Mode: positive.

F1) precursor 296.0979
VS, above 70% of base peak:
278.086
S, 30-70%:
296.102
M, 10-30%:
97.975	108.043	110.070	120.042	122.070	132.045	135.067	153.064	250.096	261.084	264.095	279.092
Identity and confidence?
Neutral losses: H2O to 278.086. No formula scored well. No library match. Observed at 175 s.

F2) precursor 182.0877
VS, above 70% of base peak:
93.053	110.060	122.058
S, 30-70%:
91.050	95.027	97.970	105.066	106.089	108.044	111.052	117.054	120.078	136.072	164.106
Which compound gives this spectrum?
No formula scored well. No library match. Observed at 164 s.

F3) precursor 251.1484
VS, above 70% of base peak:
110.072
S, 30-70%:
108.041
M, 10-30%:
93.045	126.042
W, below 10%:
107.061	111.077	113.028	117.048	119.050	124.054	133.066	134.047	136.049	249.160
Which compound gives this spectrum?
Ranked ion formulas (unconfirmed): C11H23O6+ (34% of fragment height). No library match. Observed at 186 s.

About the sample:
Source: Bacteria (unidentified marine isolate)
Instrument: micrOTOF-Q II
Preparation in this study: Cultures in A1 liquid medium extracted with ethyl acetate; reverse phase C18 LC-MS on micrOTOF-Q II, electrospray positive mode.
Extract: ethyl acetate
Material: bacterial culture extract
Method: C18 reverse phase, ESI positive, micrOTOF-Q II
Insecticidal activity class: C
Medium: A1 liquid medium
Title: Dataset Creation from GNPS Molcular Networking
